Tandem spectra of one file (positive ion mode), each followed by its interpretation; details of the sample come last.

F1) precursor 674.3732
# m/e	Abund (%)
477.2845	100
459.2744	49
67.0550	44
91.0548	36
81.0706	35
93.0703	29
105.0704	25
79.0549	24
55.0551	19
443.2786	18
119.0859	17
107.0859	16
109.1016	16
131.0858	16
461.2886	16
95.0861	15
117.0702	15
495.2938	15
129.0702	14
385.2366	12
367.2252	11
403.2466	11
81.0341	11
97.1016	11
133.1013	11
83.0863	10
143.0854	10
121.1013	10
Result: C33H56NO13+; most likely C33H52O13 as [M+NH4]+. No structure assigned. Energy setting: 27.5.
Peak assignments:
  495.2938: C27H43O8+
  477.2845: C27H41O7+
  461.2886: C27H41O6+
  143.0854: C11H11+
  133.1013: C10H13+
  131.0858: C10H11+
  129.0702: C10H9+
  121.1013: C9H13+
  119.0859: C9H11+
  117.0702: C9H9+
  109.1016: C8H13+
  107.0859: C8H11+
  105.0704: C8H9+
  97.1016: C7H13+
  95.0861: C7H11+
  93.0703: C7H9+
  91.0548: C7H7+
  83.0863: C6H11+
  81.0706: C6H9+
  81.0341: C5H5O+
  79.0549: C6H7+
  67.0550: C5H7+
  55.0551: C4H7+

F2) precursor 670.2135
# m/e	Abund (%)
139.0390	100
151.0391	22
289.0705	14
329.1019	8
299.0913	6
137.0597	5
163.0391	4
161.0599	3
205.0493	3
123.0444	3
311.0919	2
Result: Best ion formula, uncertain: C33H36NO14+. Energy setting: 27.5.
Peak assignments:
  329.1019: C18H17O6+
  299.0913: C17H15O5+
  289.0705: C15H13O6+
  163.0391: C9H7O3+
  151.0391: C8H7O3+
  139.0390: C7H7O3+
  137.0597: C8H9O2+

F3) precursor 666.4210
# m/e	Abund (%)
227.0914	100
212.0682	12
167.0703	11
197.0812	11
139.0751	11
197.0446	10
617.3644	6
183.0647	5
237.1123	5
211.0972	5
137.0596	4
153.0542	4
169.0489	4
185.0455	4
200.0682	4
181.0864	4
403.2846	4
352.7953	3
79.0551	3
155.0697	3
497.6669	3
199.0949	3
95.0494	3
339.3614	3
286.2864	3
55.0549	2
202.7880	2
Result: Candidate ion formulas, none certain: C36H60NO10+ (78% of fragment height). If C36H60NO10+: peaks explained: 237.1123 C13H17O4+, 227.0914 C11H15O5+, 211.0972 C11H15O4+, 197.0812 C10H13O4+, 197.0446 C9H9O5+, 183.0647 C9H11O4+, 167.0703 C9H11O3+, 139.0751 C8H11O2+. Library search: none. Energy setting: 27.5.

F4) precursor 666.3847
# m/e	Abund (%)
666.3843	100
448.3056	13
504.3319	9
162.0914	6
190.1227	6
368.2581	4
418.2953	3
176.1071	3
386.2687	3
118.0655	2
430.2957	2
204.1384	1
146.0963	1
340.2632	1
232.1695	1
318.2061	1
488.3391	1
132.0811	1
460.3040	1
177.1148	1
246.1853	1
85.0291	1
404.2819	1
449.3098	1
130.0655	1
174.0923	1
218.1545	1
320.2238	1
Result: Losses from the precursor: C6H10O5 to 504.3319. Candidate ion formulas, none certain: C35H56NO11+ (97% of fragment height). If C35H56NO11+: fragments: 504.3319 C29H46NO6+, 448.3056 C26H42NO5+, 430.2957 C26H40NO4+, 418.2953 C25H40NO4+, 386.2687 C24H36NO3+, 368.2581 C24H34NO2+, 340.2632 C23H34NO+, 318.2061 C19H28NO3+, 246.1853 C16H24NO+, 232.1695 C15H22NO+, 218.1545 C14H20NO+, 204.1384 C13H18NO+, 190.1227 C12H16NO+, 176.1071 C11H14NO+, 174.0923 C11H12NO+, 162.0914 C10H12NO+, 85.0291 C4H5O2+. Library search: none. Energy setting: 27.5.

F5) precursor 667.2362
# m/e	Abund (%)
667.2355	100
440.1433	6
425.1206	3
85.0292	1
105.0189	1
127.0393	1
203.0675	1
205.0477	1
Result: [M+Na]+ of C33H40O13; a weak lead is COc1cc(C2OCC3C(c4cc(OC)c(OC(CO)C(O)c5ccc(OC)c(O)c5OC)c(OC)c4)OCC23)cc(OC)c1O or something close to it. Energy setting: 27.5.
Possible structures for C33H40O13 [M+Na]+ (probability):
  COc1cc(C2OCC3C(c4cc(OC)c(OC(CO)C(O)c5ccc(OC)c(O)c5OC)c(OC)c4)OCC23)cc(OC)c1O, p=16%
  COc1cc(C(O)C(CO)Oc2c(OC)cc(C3OCC4C(c5cc(OC)c(O)c(OC)c5)OCC34)cc2OC)cc(OC)c1O, p=11%
  other, p=73%
Peak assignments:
  667.2355: C33H40NaO13+ (precursor)
  440.1433: C22H25NaO8+•
  425.1206: C21H22NaO8+
  205.0477: C9H10NaO4+
  203.0675: C10H12NaO3+
  127.0393: C6H7O3+
  105.0189: C3H5O4+
  85.0292: C4H5O2+

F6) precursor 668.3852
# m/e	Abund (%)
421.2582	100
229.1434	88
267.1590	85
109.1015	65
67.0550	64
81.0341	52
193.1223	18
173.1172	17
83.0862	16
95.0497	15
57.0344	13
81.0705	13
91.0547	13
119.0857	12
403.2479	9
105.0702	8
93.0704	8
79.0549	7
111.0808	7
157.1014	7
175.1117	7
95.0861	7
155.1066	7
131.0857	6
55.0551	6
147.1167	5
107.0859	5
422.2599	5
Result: C31H58NO14+; most likely C31H54O14 as [M+NH4]+. No structure assigned. Energy setting: 27.5.
Peak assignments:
  267.1590: C15H23O4+
  229.1434: C12H21O4+
  193.1223: C12H17O2+
  175.1117: C12H15O+
  173.1172: C9H17O3+
  157.1014: C12H13+
  155.1066: C9H15O2+
  147.1167: C11H15+
  131.0857: C10H11+
  119.0857: C9H11+
  111.0808: C7H11O+
  109.1015: C8H13+
  107.0859: C8H11+
  105.0702: C8H9+
  95.0861: C7H11+
  95.0497: C6H7O+
  93.0704: C7H9+
  91.0547: C7H7+
  83.0862: C6H11+
  81.0705: C6H9+
  81.0341: C5H5O+
  79.0549: C6H7+
  67.0550: C5H7+
  57.0344: C3H5O+
  55.0551: C4H7+

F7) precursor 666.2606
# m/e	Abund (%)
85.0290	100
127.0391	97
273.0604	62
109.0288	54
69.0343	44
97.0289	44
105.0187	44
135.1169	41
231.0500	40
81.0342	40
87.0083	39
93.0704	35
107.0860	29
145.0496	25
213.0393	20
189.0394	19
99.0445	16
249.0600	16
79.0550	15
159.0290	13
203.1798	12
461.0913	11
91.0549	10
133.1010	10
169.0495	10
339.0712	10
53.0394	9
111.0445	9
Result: [M+NH4]+ of C28H40O17; a weak lead is C=C(COC1OC(COC(=O)CC(=O)O)C(O)C(O)C1OC1OC(COC(=O)CC(=O)O)C(O)C(O)C1O)C1CC=C(C)CC1 or something close to it. Energy setting: 27.5.
Possible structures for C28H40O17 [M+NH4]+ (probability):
  C=C(COC1OC(COC(=O)CC(=O)O)C(O)C(O)C1OC1OC(COC(=O)CC(=O)O)C(O)C(O)C1O)C1CC=C(C)CC1, p=63%
  other, p=37%
Peak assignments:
  461.0913: C18H21O14+
  339.0712: C15H15O9+
  273.0604: C11H13O8+
  249.0600: C9H13O8+
  231.0500: C9H11O7+
  213.0393: C9H9O6+
  203.1798: C15H23+
  189.0394: C7H9O6+
  169.0495: C8H9O4+
  159.0290: C6H7O5+
  145.0496: C6H9O4+
  135.1169: C10H15+
  133.1010: C10H13+
  127.0391: C6H7O3+
  111.0445: C6H7O2+
  109.0288: C6H5O2+
  107.0860: C8H11+
  105.0187: C3H5O4+
  99.0445: C5H7O2+
  97.0289: C5H5O2+
  93.0704: C7H9+
  91.0549: C7H7+
  87.0083: C3H3O3+
  85.0290: C4H5O2+
  81.0342: C5H5O+
  79.0550: C6H7+
  69.0343: C4H5O+
  53.0394: C4H5+

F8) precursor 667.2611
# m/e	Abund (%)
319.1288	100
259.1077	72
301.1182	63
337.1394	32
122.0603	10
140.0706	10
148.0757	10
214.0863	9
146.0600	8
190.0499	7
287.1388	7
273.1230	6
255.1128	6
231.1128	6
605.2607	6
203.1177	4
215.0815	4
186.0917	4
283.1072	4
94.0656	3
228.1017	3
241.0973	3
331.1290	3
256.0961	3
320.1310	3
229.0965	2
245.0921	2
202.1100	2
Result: Small ions: 140.0706 C7H10NO2+, 122.0603 C7H8NO+. Candidate ion formulas, none certain: C33H39N4O11+ (100% of fragment height). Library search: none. Energy setting: 27.5.

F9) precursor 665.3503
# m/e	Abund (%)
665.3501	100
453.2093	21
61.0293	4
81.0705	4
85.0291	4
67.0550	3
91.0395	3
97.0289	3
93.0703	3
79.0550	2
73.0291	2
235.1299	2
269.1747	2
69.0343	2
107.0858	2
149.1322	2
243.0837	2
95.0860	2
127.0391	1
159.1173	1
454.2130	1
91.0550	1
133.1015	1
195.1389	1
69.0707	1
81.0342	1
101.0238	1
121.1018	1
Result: C33H54NaO12+; most likely C33H54O12 as [M+Na]+. No structure assigned. Energy setting: 27.5.
Peak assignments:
  665.3501: C33H54NaO12+ (precursor)
  453.2093: C21H34NaO9+
  269.1747: C15H25O4+
  243.0837: C9H16NaO6+
  235.1299: C12H20NaO3+
  195.1389: C12H19O2+
  159.1173: C12H15+
  149.1322: C11H17+
  133.1015: C10H13+
  127.0391: C6H7O3+
  121.1018: C9H13+
  107.0858: C8H11+
  101.0238: C4H5O3+
  97.0289: C5H5O2+
  95.0860: C7H11+
  93.0703: C7H9+
  91.0550: C7H7+
  91.0395: C3H7O3+
  85.0291: C4H5O2+
  81.0705: C6H9+
  81.0342: C5H5O+
  79.0550: C6H7+
  73.0291: C3H5O2+
  69.0707: C5H9+
  69.0343: C4H5O+
  67.0550: C5H7+
  61.0293: C2H5O2+

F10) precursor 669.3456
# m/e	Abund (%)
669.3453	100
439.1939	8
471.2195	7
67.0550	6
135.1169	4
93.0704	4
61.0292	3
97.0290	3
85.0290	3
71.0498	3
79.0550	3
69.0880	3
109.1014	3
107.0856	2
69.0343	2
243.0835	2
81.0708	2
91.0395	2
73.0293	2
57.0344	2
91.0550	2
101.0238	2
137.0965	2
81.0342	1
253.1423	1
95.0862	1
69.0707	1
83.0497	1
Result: C32H54NaO13+; most likely C32H54O13 as [M+Na]+. No structure assigned. Energy setting: 27.5.
Peak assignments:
  669.3453: C32H54NaO13+ (precursor)
  471.2195: C21H36NaO10+
  439.1939: C20H32NaO9+
  243.0835: C9H16NaO6+
  137.0965: C9H13O+
  135.1169: C10H15+
  109.1014: C8H13+
  107.0856: C8H11+
  101.0238: C4H5O3+
  97.0290: C5H5O2+
  95.0862: C7H11+
  93.0704: C7H9+
  91.0550: C7H7+
  91.0395: C3H7O3+
  85.0290: C4H5O2+
  83.0497: C5H7O+
  81.0708: C6H9+
  81.0342: C5H5O+
  79.0550: C6H7+
  73.0293: C3H5O2+
  71.0498: C4H7O+
  69.0707: C5H9+
  69.0343: C4H5O+
  67.0550: C5H7+
  61.0292: C2H5O2+
  57.0344: C3H5O+

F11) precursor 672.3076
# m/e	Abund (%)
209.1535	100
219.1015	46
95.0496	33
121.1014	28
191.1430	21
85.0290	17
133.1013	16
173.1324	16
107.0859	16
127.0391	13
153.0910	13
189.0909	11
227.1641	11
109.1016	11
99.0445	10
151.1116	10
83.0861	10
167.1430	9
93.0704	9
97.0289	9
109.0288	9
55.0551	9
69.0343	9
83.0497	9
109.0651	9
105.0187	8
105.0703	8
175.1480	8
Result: Best ion formula, uncertain: C28H50NO17+. Energy setting: 27.5.
Peak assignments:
  227.1641: C13H23O3+
  219.1015: C13H15O3+
  209.1535: C13H21O2+
  191.1430: C13H19O+
  189.0909: C12H13O2+
  175.1480: C13H19+
  173.1324: C13H17+
  167.1430: C11H19O+
  153.0910: C9H13O2+
  151.1116: C10H15O+
  133.1013: C10H13+
  127.0391: C6H7O3+
  121.1014: C9H13+
  109.1016: C8H13+
  109.0651: C7H9O+
  109.0288: C6H5O2+
  107.0859: C8H11+
  105.0703: C8H9+
  105.0187: C3H5O4+
  99.0445: C5H7O2+
  97.0289: C5H5O2+
  95.0496: C6H7O+
  93.0704: C7H9+
  85.0290: C4H5O2+
  83.0861: C6H11+
  83.0497: C5H7O+
  69.0343: C4H5O+
  55.0551: C4H7+

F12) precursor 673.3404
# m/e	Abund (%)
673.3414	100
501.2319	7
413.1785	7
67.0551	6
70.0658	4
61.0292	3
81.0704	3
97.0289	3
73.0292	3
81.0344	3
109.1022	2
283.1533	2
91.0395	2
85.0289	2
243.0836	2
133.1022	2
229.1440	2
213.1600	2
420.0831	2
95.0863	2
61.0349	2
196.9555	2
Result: Small ions: 97.0289 C5H5O2+, 91.0395 C3H7O3+, 85.0289 C4H5O2+, 81.0704 C6H9+. Formula: undetermined. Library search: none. Energy setting: 27.5.

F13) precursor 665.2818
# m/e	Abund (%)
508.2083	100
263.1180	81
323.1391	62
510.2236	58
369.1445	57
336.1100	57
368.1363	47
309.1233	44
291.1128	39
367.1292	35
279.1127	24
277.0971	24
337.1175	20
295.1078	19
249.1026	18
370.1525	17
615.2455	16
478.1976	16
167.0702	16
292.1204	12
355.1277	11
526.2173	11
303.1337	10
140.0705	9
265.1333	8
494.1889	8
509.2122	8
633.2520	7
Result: C34H41N4O10+; most likely C34H40N4O10 as [M+H]+. No structure assigned. Energy setting: 27.5.
Peak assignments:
  615.2455: C33H35N4O8+ (CH6O2 lost)
  526.2173: C27H32N3O8+
  510.2236: C27H32N3O7+
  508.2083: C27H30N3O7+
  478.1976: C26H28N3O6+
  370.1525: C20H22N2O5+•
  369.1445: C20H21N2O5+
  368.1363: C20H20N2O5+•
  367.1292: C20H19N2O5+
  337.1175: C19H17N2O4+
  336.1100: C19H16N2O4+•
  323.1391: C19H19N2O3+
  309.1233: C18H17N2O3+
  303.1337: C16H19N2O4+
  295.1078: C17H15N2O3+
  292.1204: C18H16N2O2+•
  291.1128: C18H15N2O2+
  279.1127: C17H15N2O2+
  277.0971: C17H13N2O2+
  265.1333: C17H17N2O+
  263.1180: C17H15N2O+
  249.1026: C16H13N2O+
  167.0702: C9H11O3+
  140.0705: C7H10NO2+

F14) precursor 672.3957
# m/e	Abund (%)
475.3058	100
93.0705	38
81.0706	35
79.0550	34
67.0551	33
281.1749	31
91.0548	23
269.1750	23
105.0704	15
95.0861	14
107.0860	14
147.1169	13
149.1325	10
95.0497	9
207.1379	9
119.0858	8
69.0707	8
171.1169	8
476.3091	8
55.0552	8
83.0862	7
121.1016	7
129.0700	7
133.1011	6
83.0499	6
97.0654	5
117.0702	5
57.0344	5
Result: C34H58NO12+; most likely C34H54O12 as [M+NH4]+. No structure assigned. Energy setting: 27.5.
Peak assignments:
  475.3058: C28H43O6+
  281.1749: C16H25O4+
  269.1750: C15H25O4+
  207.1379: C13H19O2+
  171.1169: C13H15+
  149.1325: C11H17+
  147.1169: C11H15+
  133.1011: C10H13+
  129.0700: C10H9+
  121.1016: C9H13+
  119.0858: C9H11+
  117.0702: C9H9+
  107.0860: C8H11+
  105.0704: C8H9+
  97.0654: C6H9O+
  95.0861: C7H11+
  95.0497: C6H7O+
  93.0705: C7H9+
  91.0548: C7H7+
  83.0862: C6H11+
  83.0499: C5H7O+
  81.0706: C6H9+
  79.0550: C6H7+
  69.0707: C5H9+
  67.0551: C5H7+
  57.0344: C3H5O+
  55.0552: C4H7+

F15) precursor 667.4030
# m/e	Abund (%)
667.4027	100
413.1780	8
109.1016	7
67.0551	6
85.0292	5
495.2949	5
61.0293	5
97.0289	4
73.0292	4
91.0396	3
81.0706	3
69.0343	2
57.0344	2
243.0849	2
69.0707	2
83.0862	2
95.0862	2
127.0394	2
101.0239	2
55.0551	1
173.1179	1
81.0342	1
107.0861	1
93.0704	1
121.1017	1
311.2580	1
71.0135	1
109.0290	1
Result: Small ions: 173.1179 C9H17O3+, 127.0394 C6H7O3+, 121.1017 C9H13+, 109.1016 C8H13+, 107.0861 C8H11+, 101.0239 C4H5O3+, 97.0289 C5H5O2+, 93.0704 C7H9+. Formula: undetermined. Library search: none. Energy setting: 27.5.

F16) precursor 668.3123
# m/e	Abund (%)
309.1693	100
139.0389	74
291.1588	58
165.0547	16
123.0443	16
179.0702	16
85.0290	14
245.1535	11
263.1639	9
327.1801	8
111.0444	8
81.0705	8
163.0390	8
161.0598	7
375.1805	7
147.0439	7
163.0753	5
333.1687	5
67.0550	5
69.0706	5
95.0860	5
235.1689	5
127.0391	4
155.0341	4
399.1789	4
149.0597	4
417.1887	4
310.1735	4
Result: Small ions: 139.0389 C7H7O3+, 123.0443 C7H7O2+, 111.0444 C6H7O2+, 95.0860 C7H11+, 85.0290 C4H5O2+. Formula: undetermined. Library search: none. Energy setting: 27.5.

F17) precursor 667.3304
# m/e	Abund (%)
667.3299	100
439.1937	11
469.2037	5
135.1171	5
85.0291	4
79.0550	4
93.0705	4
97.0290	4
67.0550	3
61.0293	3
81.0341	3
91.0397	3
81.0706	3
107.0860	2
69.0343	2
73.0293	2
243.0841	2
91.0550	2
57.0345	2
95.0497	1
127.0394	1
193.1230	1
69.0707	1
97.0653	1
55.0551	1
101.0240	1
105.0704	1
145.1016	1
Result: C32H52NaO13+; most likely C32H52O13 as [M+Na]+. No structure assigned. Energy setting: 27.5.
Peak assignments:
  667.3299: C32H52NaO13+ (precursor)
  469.2037: C21H34NaO10+
  439.1937: C20H32NaO9+
  243.0841: C9H16NaO6+
  193.1230: C12H17O2+
  145.1016: C11H13+
  135.1171: C10H15+
  127.0394: C6H7O3+
  107.0860: C8H11+
  105.0704: C8H9+
  101.0240: C4H5O3+
  97.0653: C6H9O+
  97.0290: C5H5O2+
  95.0497: C6H7O+
  93.0705: C7H9+
  91.0550: C7H7+
  91.0397: C3H7O3+
  85.0291: C4H5O2+
  81.0706: C6H9+
  81.0341: C5H5O+
  79.0550: C6H7+
  73.0293: C3H5O2+
  69.0707: C5H9+
  69.0343: C4H5O+
  67.0550: C5H7+
  61.0293: C2H5O2+
  57.0345: C3H5O+
  55.0551: C4H7+

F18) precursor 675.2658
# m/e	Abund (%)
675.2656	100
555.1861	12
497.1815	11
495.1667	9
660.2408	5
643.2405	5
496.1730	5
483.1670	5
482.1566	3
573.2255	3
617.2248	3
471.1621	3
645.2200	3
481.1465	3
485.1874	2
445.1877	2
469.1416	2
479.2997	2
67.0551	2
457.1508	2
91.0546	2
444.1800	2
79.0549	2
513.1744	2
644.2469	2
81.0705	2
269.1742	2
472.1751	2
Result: Losses from the precursor: CH4O to 643.2405. Small ions: 91.0546 C7H7+. Formula: undetermined. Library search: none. Energy setting: 27.5.

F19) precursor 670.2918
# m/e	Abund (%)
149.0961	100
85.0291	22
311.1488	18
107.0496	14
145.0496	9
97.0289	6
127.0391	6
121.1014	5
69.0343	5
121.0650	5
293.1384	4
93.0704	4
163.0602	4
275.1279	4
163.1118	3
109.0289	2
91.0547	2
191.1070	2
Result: C28H48NO17+; most likely C28H44O17 as [M+NH4]+. No structure assigned. Energy setting: 27.5.
Peak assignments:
  311.1488: C16H23O6+
  293.1384: C16H21O5+
  275.1279: C16H19O4+
  163.0602: C6H11O5+
  149.0961: C10H13O+
  145.0496: C6H9O4+
  127.0391: C6H7O3+
  121.1014: C9H13+
  121.0650: C8H9O+
  107.0496: C7H7O+
  97.0289: C5H5O2+
  93.0704: C7H9+
  85.0291: C4H5O2+
  69.0343: C4H5O+

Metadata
Study organism: Ardisia japonica
MS platform: Q Exactive
Title: Reference metabolome of Ardisia japonica, several tissues, redundant spectra removed
